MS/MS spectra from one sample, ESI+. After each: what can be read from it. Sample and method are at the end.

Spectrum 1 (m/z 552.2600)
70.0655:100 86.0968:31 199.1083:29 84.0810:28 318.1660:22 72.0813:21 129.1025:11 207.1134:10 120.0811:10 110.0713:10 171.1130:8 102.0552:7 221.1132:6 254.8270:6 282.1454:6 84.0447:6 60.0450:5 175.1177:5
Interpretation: Fragments with one fitting formula: 171.1130 C8H15N2O2+, 129.1025 C6H13N2O+, 120.0811 C8H10N+, 110.0713 C5H8N3+, 102.0552 C4H8NO2+, 86.0968 C5H12N+, 84.0810 C5H10N+, 84.0447 C4H6NO+, 72.0813 C4H10N+, 70.0655 C4H8N+, 60.0450 C2H6NO+. Possible markers: 86.0968 (leucine or isoleucine immonium), 84.0810 (lysine or pipecolate immonium), 70.0655 (proline immonium). Formula: undetermined. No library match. It comes off at 2.2 min.

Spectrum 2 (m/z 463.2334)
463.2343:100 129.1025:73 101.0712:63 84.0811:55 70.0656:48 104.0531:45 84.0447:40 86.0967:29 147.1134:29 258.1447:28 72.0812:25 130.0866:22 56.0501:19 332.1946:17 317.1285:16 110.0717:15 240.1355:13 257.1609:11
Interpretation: Fragments with one fitting formula: 147.1134 C6H15N2O2+, 130.0866 C6H12NO2+, 129.1025 C6H13N2O+, 110.0717 C5H8N3+, 101.0712 C4H9N2O+, 86.0967 C5H12N+, 84.0811 C5H10N+, 84.0447 C4H6NO+, 72.0812 C4H10N+, 70.0656 C4H8N+, 56.0501 C3H6N+. Possible markers: 110.0717 (histidine immonium), 86.0967 (leucine or isoleucine immonium), 84.0811 (lysine or pipecolate immonium). Ranked ion formulas (unconfirmed): C18H35N6O6S+ 0.45; C26H31N4O4+ 0.24. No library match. It comes off at 2.3 min.

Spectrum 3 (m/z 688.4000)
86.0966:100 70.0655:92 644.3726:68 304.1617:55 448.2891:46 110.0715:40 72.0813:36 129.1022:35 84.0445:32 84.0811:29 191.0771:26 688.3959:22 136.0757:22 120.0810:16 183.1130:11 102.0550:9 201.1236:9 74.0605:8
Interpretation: Fragments with one fitting formula: 136.0757 C8H10NO+, 129.1022 C6H13N2O+, 120.0810 C8H10N+, 110.0715 C5H8N3+, 102.0550 C4H8NO2+, 86.0966 C5H12N+, 84.0811 C5H10N+, 84.0445 C4H6NO+, 74.0605 C3H8NO+, 72.0813 C4H10N+, 70.0655 C4H8N+. Possible markers: 136.0757 (tyrosine immonium), 120.0810 (phenylalanine immonium), 110.0715 (histidine immonium). Formula: undetermined. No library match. It comes off at 2.9 min.

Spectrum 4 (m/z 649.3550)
86.0966:100[C5H12N+] 70.0655:61[C4H8N+] 136.0759:59[C8H10NO+] 173.1288:54[C8H17N2O2+] 116.0709:35[C5H10NO2+] 72.0812:33[C4H10N+] 84.0810:30[C5H10N+] 84.0447:28[C4H6NO+] 201.1238:28[C9H17N2O3+] 129.1023:27[C6H13N2O+] 110.0715:19[C5H8N3+] 74.0604:15[C3H8NO+] 221.0929:13[C11H13N2O3+] 102.0549:12[C4H8NO2+] 120.0811:11[C8H10N+] 403.1988:10[C20H27N4O5+] 516.2819:10[C26H38N5O6+] 417.2123:10
Interpretation: C31H49N6O9+; most likely C31H48N6O9 as [M+H]+. No structure assigned. (p = 0.85). It comes off at 3.1 min.

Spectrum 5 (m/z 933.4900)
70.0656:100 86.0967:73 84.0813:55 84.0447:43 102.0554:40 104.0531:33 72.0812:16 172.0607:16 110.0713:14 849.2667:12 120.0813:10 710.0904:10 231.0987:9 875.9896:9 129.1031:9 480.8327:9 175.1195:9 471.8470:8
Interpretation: Fragments with one fitting formula: 120.0813 C8H10N+, 110.0713 C5H8N3+, 102.0554 C4H8NO2+, 86.0967 C5H12N+, 84.0813 C5H10N+, 84.0447 C4H6NO+, 72.0812 C4H10N+, 70.0656 C4H8N+. Possible markers: 86.0967 (leucine or isoleucine immonium), 84.0813 (lysine or pipecolate immonium), 84.0447 (glutamate or glutamine fragment). Formula: undetermined. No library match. It comes off at 3.2 min.

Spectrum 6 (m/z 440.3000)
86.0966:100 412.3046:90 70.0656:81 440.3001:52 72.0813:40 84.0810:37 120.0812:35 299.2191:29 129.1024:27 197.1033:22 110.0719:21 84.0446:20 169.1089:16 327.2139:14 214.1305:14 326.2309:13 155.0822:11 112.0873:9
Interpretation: Neutral losses: CO to 412.3046. Fragments with one fitting formula: 169.1089 C7H13N4O+, 155.0822 C7H11N2O2+, 129.1024 C6H13N2O+, 120.0812 C8H10N+, 112.0873 C5H10N3+, 86.0966 C5H12N+, 84.0810 C5H10N+, 84.0446 C4H6NO+, 72.0813 C4H10N+, 70.0656 C4H8N+. Possible markers: 120.0812 (phenylalanine immonium), 86.0966 (leucine or isoleucine immonium), 84.0810 (lysine or pipecolate immonium). Formula: undetermined. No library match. It comes off at 3.2 min.

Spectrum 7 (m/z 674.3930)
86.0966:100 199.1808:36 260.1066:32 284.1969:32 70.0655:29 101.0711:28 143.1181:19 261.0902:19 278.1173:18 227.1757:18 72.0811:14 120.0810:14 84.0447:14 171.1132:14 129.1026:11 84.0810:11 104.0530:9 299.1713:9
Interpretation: Fragments with one fitting formula: 171.1132 C8H15N2O2+, 143.1181 C7H15N2O+, 129.1026 C6H13N2O+, 120.0810 C8H10N+, 101.0711 C4H9N2O+, 86.0966 C5H12N+, 84.0810 C5H10N+, 84.0447 C4H6NO+, 72.0811 C4H10N+, 70.0655 C4H8N+. Possible markers: 86.0966 (leucine or isoleucine immonium), 70.0655 (proline immonium). Formula: undetermined. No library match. It comes off at 3.4 min.

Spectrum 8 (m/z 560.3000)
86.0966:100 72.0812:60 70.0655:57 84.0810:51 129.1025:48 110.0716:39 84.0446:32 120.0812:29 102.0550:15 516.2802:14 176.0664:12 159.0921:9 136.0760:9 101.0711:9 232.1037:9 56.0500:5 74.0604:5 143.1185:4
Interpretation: Ranked ion formulas (unconfirmed): C26H46N3O8S+ 0.68. Top candidate: [M+H]+ of C26H45N3O8S. Under C26H46N3O8S+: fragments: 176.0664 C5H10N3O4+, 159.0921 C10H11N2+, 143.1185 C7H15N2O+, 136.0760 C8H10NO+, 129.1025 C6H13N2O+, 120.0812 C8H10N+, 110.0716 C5H8N3+, 102.0550 C4H8NO2+, 101.0711 C4H9N2O+, 86.0966 C5H12N+, 84.0810 C5H10N+, 84.0446 C4H6NO+, 74.0604 C3H8NO+, 72.0812 C4H10N+, 70.0655 C4H8N+, 56.0500 C3H6N+. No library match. It comes off at 3.5 min.

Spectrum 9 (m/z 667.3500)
86.0966:100[C5H12N+] 70.0655:82[C4H8N+] 84.0810:72[C5H10N+] 129.1024:69[C6H13N2O+] 72.0811:62[C4H10N+] 120.0807:45[C8H10N+] 84.0447:40[C4H6NO+] 110.0716:30[C5H8N3+] 102.0551:28[C4H8NO2+] 136.0759:25[C8H10NO+] 173.1289:10[C8H17N2O2+] 101.0711:9[C4H9N2O+] 56.0499:8[C3H6N+] 55.0548:8[C4H7+] 60.0449:5[C2H6NO+] 74.0604:5[C3H8NO+] 144.0658:4[C6H10NO3+] 104.0528:4
Interpretation: Tentative composition C31H51N6O8S+. A better scan would help confirm this. (p = 0.70). It comes off at 3.6 min.

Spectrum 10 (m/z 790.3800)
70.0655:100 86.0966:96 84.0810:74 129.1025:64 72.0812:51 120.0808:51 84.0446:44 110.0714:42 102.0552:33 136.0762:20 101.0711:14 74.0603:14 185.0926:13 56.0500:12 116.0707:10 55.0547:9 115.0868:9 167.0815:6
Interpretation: Fragments with one fitting formula: 167.0815 C8H11N2O2+, 136.0762 C8H10NO+, 129.1025 C6H13N2O+, 120.0808 C8H10N+, 116.0707 C5H10NO2+, 115.0868 C5H11N2O+, 110.0714 C5H8N3+, 102.0552 C4H8NO2+, 101.0711 C4H9N2O+, 86.0966 C5H12N+, 84.0810 C5H10N+, 84.0446 C4H6NO+, 74.0603 C3H8NO+, 72.0812 C4H10N+, 70.0655 C4H8N+, 56.0500 C3H6N+, 55.0547 C4H7+. Possible markers: 136.0762 (tyrosine immonium), 120.0808 (phenylalanine immonium), 110.0714 (histidine immonium). Formula: undetermined. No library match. It comes off at 3.7 min.

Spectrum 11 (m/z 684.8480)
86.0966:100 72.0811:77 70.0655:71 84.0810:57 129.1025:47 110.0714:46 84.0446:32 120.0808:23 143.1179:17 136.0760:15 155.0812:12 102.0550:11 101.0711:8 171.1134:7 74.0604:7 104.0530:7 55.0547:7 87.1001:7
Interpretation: Fragments with one fitting formula: 171.1134 C8H15N2O2+, 143.1179 C7H15N2O+, 136.0760 C8H10NO+, 129.1025 C6H13N2O+, 120.0808 C8H10N+, 110.0714 C5H8N3+, 102.0550 C4H8NO2+, 101.0711 C4H9N2O+, 86.0966 C5H12N+, 84.0810 C5H10N+, 84.0446 C4H6NO+, 74.0604 C3H8NO+, 72.0811 C4H10N+, 70.0655 C4H8N+, 55.0547 C4H7+. Possible markers: 120.0808 (phenylalanine immonium), 110.0714 (histidine immonium), 86.0966 (leucine or isoleucine immonium). Formula: undetermined. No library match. It comes off at 3.9 min.

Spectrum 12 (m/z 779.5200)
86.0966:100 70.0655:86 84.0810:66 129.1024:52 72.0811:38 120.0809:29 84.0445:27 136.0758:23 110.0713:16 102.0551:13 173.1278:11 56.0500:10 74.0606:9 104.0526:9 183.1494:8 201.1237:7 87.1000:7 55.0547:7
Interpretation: Fragments with one fitting formula: 136.0758 C8H10NO+, 129.1024 C6H13N2O+, 120.0809 C8H10N+, 110.0713 C5H8N3+, 102.0551 C4H8NO2+, 86.0966 C5H12N+, 84.0810 C5H10N+, 84.0445 C4H6NO+, 74.0606 C3H8NO+, 72.0811 C4H10N+, 70.0655 C4H8N+, 56.0500 C3H6N+, 55.0547 C4H7+. Possible markers: 136.0758 (tyrosine immonium), 120.0809 (phenylalanine immonium), 110.0713 (histidine immonium). Formula: undetermined. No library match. It comes off at 3.9 min.

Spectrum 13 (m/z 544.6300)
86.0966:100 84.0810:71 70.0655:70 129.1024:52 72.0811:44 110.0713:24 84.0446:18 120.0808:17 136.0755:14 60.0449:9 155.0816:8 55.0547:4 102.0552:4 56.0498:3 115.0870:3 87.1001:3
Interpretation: Fragments with one fitting formula: 155.0816 C7H11N2O2+, 136.0755 C8H10NO+, 129.1024 C6H13N2O+, 120.0808 C8H10N+, 110.0713 C5H8N3+, 86.0966 C5H12N+, 84.0810 C5H10N+, 84.0446 C4H6NO+, 72.0811 C4H10N+, 70.0655 C4H8N+, 60.0449 C2H6NO+. Possible markers: 120.0808 (phenylalanine immonium), 110.0713 (histidine immonium), 86.0966 (leucine or isoleucine immonium). Formula: undetermined. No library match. It comes off at 3.9 min.

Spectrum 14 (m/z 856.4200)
86.0966:100[C5H12N+] 70.0655:74[C4H8N+] 120.0810:63[C8H10N+] 110.0714:44[C5H8N3+] 129.1024:39[C6H13N2O+] 84.0446:34[C4H6NO+] 84.0810:33[C5H10N+] 136.0760:24[C8H10NO+] 72.0812:23[C4H10N+] 104.0528:21 56.0501:19[C3H6N+] 113.0711:19[C5H9N2O+] 102.0550:15[C4H8NO2+] 101.0710:13[C4H9N2O+] 69.0706:8[C5H9+] 60.0448:7[C2H6NO+] 61.0111:7 159.0920:7[C10H11N2+]
Interpretation: Tentative composition C43H59N7NaO10+. This ion alone may not settle the call. (p = 0.70). It comes off at 4.0 min.

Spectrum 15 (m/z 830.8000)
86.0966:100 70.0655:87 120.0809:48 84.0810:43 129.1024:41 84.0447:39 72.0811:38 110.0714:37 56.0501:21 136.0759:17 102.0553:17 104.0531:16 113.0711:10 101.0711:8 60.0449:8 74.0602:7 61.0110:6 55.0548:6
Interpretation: Fragments with one fitting formula: 136.0759 C8H10NO+, 129.1024 C6H13N2O+, 120.0809 C8H10N+, 113.0711 C5H9N2O+, 110.0714 C5H8N3+, 102.0553 C4H8NO2+, 101.0711 C4H9N2O+, 86.0966 C5H12N+, 84.0810 C5H10N+, 84.0447 C4H6NO+, 74.0602 C3H8NO+, 72.0811 C4H10N+, 70.0655 C4H8N+, 60.0449 C2H6NO+, 56.0501 C3H6N+, 55.0548 C4H7+. Possible markers: 136.0759 (tyrosine immonium), 120.0809 (phenylalanine immonium), 110.0714 (histidine immonium). Formula: undetermined. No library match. It comes off at 4.0 min.

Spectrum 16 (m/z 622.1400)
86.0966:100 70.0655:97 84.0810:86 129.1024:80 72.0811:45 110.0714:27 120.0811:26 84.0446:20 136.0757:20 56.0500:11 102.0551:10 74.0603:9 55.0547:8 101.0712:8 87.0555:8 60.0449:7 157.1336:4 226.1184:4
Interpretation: Fragments with one fitting formula: 136.0757 C8H10NO+, 129.1024 C6H13N2O+, 120.0811 C8H10N+, 110.0714 C5H8N3+, 102.0551 C4H8NO2+, 101.0712 C4H9N2O+, 87.0555 C3H7N2O+, 86.0966 C5H12N+, 84.0810 C5H10N+, 84.0446 C4H6NO+, 74.0603 C3H8NO+, 72.0811 C4H10N+, 70.0655 C4H8N+, 60.0449 C2H6NO+, 56.0500 C3H6N+, 55.0547 C4H7+. Possible markers: 136.0757 (tyrosine immonium), 120.0811 (phenylalanine immonium), 110.0714 (histidine immonium). Formula: undetermined. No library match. It comes off at 4.1 min.

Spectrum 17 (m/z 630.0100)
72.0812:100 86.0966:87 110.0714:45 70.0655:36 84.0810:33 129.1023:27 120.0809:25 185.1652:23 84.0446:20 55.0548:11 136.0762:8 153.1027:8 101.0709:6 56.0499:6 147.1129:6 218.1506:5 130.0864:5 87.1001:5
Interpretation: Fragments with one fitting formula: 153.1027 C8H13N2O+, 147.1129 C6H15N2O2+, 136.0762 C8H10NO+, 130.0864 C6H12NO2+, 129.1023 C6H13N2O+, 120.0809 C8H10N+, 110.0714 C5H8N3+, 101.0709 C4H9N2O+, 86.0966 C5H12N+, 84.0810 C5H10N+, 84.0446 C4H6NO+, 72.0812 C4H10N+, 70.0655 C4H8N+, 56.0499 C3H6N+, 55.0548 C4H7+. Possible markers: 120.0809 (phenylalanine immonium), 110.0714 (histidine immonium), 86.0966 (leucine or isoleucine immonium). Formula: undetermined. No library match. It comes off at 4.1 min.

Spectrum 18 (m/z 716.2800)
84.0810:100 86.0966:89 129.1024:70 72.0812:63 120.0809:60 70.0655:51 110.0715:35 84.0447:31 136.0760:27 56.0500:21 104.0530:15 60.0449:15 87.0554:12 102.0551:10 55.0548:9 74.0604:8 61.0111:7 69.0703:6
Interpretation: Fragments with one fitting formula: 136.0760 C8H10NO+, 129.1024 C6H13N2O+, 120.0809 C8H10N+, 110.0715 C5H8N3+, 102.0551 C4H8NO2+, 87.0554 C3H7N2O+, 86.0966 C5H12N+, 84.0810 C5H10N+, 84.0447 C4H6NO+, 74.0604 C3H8NO+, 72.0812 C4H10N+, 70.0655 C4H8N+, 69.0703 C5H9+, 60.0449 C2H6NO+, 56.0500 C3H6N+, 55.0548 C4H7+. Possible markers: 136.0760 (tyrosine immonium), 120.0809 (phenylalanine immonium), 110.0715 (histidine immonium). Ranked ion formulas (unconfirmed): C36H43N3NaO11+ 0.08. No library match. It comes off at 4.3 min.

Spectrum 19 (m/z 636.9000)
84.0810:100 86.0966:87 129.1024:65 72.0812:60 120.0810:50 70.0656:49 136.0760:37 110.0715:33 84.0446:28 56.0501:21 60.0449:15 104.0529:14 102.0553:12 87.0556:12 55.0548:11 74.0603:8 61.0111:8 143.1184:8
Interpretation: Fragments with one fitting formula: 143.1184 C7H15N2O+, 136.0760 C8H10NO+, 129.1024 C6H13N2O+, 120.0810 C8H10N+, 110.0715 C5H8N3+, 102.0553 C4H8NO2+, 87.0556 C3H7N2O+, 86.0966 C5H12N+, 84.0810 C5H10N+, 84.0446 C4H6NO+, 74.0603 C3H8NO+, 72.0812 C4H10N+, 70.0656 C4H8N+, 60.0449 C2H6NO+, 56.0501 C3H6N+, 55.0548 C4H7+. Possible markers: 136.0760 (tyrosine immonium), 120.0810 (phenylalanine immonium), 110.0715 (histidine immonium). Formula: undetermined. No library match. It comes off at 4.3 min.

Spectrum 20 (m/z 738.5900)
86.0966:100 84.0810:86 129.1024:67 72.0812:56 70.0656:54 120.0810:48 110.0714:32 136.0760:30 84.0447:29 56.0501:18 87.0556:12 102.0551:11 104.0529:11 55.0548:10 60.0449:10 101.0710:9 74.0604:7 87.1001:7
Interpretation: Fragments with one fitting formula: 136.0760 C8H10NO+, 129.1024 C6H13N2O+, 120.0810 C8H10N+, 110.0714 C5H8N3+, 102.0551 C4H8NO2+, 101.0710 C4H9N2O+, 87.0556 C3H7N2O+, 86.0966 C5H12N+, 84.0810 C5H10N+, 84.0447 C4H6NO+, 74.0604 C3H8NO+, 72.0812 C4H10N+, 70.0656 C4H8N+, 60.0449 C2H6NO+, 56.0501 C3H6N+, 55.0548 C4H7+. Possible markers: 136.0760 (tyrosine immonium), 120.0810 (phenylalanine immonium), 110.0714 (histidine immonium). Ranked ion formulas (unconfirmed): C44H76N5O4+ 0.16. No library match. It comes off at 4.4 min.

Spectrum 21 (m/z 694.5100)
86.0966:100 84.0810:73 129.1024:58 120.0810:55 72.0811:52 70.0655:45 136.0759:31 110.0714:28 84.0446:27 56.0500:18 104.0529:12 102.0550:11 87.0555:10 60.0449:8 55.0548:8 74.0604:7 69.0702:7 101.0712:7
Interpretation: Fragments with one fitting formula: 136.0759 C8H10NO+, 129.1024 C6H13N2O+, 120.0810 C8H10N+, 110.0714 C5H8N3+, 102.0550 C4H8NO2+, 101.0712 C4H9N2O+, 87.0555 C3H7N2O+, 86.0966 C5H12N+, 84.0810 C5H10N+, 84.0446 C4H6NO+, 74.0604 C3H8NO+, 72.0811 C4H10N+, 70.0655 C4H8N+, 69.0702 C5H9+, 60.0449 C2H6NO+, 56.0500 C3H6N+, 55.0548 C4H7+. Possible markers: 136.0759 (tyrosine immonium), 120.0810 (phenylalanine immonium), 110.0714 (histidine immonium). Ranked ion formulas (unconfirmed): C37H68N5O7+ 0.15. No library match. It comes off at 4.4 min.

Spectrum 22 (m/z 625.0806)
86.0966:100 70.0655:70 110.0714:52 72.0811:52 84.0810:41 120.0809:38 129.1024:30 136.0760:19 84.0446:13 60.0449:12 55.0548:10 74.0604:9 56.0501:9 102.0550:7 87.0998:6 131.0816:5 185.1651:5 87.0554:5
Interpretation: Fragments with one fitting formula: 136.0760 C8H10NO+, 131.0816 C5H11N2O2+, 129.1024 C6H13N2O+, 120.0809 C8H10N+, 110.0714 C5H8N3+, 102.0550 C4H8NO2+, 86.0966 C5H12N+, 84.0810 C5H10N+, 84.0446 C4H6NO+, 74.0604 C3H8NO+, 72.0811 C4H10N+, 70.0655 C4H8N+, 60.0449 C2H6NO+, 56.0501 C3H6N+, 55.0548 C4H7+. Possible markers: 136.0760 (tyrosine immonium), 120.0809 (phenylalanine immonium), 110.0714 (histidine immonium). Formula: undetermined. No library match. It comes off at 4.5 min.

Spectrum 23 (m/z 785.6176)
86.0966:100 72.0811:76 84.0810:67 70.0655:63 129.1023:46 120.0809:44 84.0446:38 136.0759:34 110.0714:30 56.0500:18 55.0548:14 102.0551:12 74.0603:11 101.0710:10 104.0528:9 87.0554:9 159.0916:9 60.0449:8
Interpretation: Fragments with one fitting formula: 159.0916 C10H11N2+, 136.0759 C8H10NO+, 129.1023 C6H13N2O+, 120.0809 C8H10N+, 110.0714 C5H8N3+, 102.0551 C4H8NO2+, 101.0710 C4H9N2O+, 87.0554 C3H7N2O+, 86.0966 C5H12N+, 84.0810 C5H10N+, 84.0446 C4H6NO+, 74.0603 C3H8NO+, 72.0811 C4H10N+, 70.0655 C4H8N+, 60.0449 C2H6NO+, 56.0500 C3H6N+, 55.0548 C4H7+. Possible markers: 136.0759 (tyrosine immonium), 120.0809 (phenylalanine immonium), 110.0714 (histidine immonium). Formula: undetermined. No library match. It comes off at 4.7 min.

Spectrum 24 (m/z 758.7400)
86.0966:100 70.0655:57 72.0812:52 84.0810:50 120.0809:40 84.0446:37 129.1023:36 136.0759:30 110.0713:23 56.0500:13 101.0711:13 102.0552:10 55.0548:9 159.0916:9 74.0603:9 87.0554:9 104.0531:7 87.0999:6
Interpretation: Fragments with one fitting formula: 136.0759 C8H10NO+, 120.0809 C8H10N+, 102.0552 C4H8NO2+, 86.0966 C5H12N+, 84.0810 C5H10N+, 84.0446 C4H6NO+, 74.0603 C3H8NO+, 72.0812 C4H10N+, 70.0655 C4H8N+, 56.0500 C3H6N+, 55.0548 C4H7+. Possible markers: 136.0759 (tyrosine immonium), 120.0809 (phenylalanine immonium), 86.0966 (leucine or isoleucine immonium). Ranked ion formulas (unconfirmed): C50H96NO3+ 0.68. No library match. It comes off at 4.8 min.

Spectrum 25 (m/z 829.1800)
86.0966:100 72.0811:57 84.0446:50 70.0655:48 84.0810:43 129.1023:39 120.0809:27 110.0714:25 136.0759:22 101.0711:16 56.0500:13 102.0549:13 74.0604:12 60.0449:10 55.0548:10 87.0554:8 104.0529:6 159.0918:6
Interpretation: Fragments with one fitting formula: 159.0918 C10H11N2+, 136.0759 C8H10NO+, 129.1023 C6H13N2O+, 120.0809 C8H10N+, 110.0714 C5H8N3+, 102.0549 C4H8NO2+, 101.0711 C4H9N2O+, 87.0554 C3H7N2O+, 86.0966 C5H12N+, 84.0810 C5H10N+, 84.0446 C4H6NO+, 74.0604 C3H8NO+, 72.0811 C4H10N+, 70.0655 C4H8N+, 60.0449 C2H6NO+, 56.0500 C3H6N+, 55.0548 C4H7+. Possible markers: 136.0759 (tyrosine immonium), 120.0809 (phenylalanine immonium), 110.0714 (histidine immonium). Formula: undetermined. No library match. It comes off at 4.9 min.

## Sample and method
Organism: Mus musculus
Instrument: Q Exactive
Study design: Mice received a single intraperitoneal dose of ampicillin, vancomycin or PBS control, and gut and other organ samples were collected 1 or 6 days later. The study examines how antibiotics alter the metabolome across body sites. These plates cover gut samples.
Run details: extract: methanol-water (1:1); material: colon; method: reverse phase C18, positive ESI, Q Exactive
Study: ABX 3D Mouse Plates 1-16
MassIVE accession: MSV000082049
